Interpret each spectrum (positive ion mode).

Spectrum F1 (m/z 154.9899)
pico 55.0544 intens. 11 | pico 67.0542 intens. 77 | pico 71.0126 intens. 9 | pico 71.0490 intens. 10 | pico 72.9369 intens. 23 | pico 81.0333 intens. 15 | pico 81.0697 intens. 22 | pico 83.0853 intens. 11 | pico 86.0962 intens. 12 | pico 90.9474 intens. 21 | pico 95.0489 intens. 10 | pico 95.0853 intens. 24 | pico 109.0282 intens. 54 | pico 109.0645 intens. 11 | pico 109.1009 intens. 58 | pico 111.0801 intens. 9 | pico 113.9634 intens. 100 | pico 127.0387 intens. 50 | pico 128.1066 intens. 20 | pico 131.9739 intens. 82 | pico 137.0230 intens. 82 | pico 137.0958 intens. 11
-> Reads as iron adduct ion (FeC4H7N2O+). Estimated probability 0.93. Elutes at 0.2 min.

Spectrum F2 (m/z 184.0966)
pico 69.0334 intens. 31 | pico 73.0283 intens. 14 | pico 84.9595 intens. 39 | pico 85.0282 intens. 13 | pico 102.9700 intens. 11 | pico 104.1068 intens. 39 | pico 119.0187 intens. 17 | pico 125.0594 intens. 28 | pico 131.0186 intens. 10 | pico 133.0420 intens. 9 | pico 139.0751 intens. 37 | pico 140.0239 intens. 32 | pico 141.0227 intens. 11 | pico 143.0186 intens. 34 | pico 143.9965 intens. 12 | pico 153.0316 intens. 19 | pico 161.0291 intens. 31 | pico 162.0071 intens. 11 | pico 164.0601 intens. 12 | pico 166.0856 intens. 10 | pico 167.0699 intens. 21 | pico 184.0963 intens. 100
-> The ion is C9H14NO3+. A better scan would help confirm this. Elutes at 0.2 min.

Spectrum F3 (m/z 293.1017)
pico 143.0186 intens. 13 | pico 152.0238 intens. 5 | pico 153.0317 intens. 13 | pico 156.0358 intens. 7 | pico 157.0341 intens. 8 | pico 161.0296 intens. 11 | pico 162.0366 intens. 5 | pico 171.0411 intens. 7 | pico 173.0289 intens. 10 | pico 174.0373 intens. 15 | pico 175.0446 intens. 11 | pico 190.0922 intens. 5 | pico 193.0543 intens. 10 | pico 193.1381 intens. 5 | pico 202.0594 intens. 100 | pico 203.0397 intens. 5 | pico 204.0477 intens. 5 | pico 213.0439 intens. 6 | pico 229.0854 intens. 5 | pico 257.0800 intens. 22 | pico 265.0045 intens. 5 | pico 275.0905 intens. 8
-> The ion is C15H17O6+. A better scan would help confirm this. Much of the strong signal is not assigned to this ion. Elutes at 0.2 min.

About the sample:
Source: Alternaria
Instrument: Q Exactive
Study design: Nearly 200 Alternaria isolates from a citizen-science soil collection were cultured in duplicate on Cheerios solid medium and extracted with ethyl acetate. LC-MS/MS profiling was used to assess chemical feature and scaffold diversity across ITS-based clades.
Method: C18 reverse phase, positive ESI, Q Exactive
Material: fungal culture extract
Time: 3 weeks
Extract: ethyl acetate
Project: Chemical and Genetic Fungal Diversity
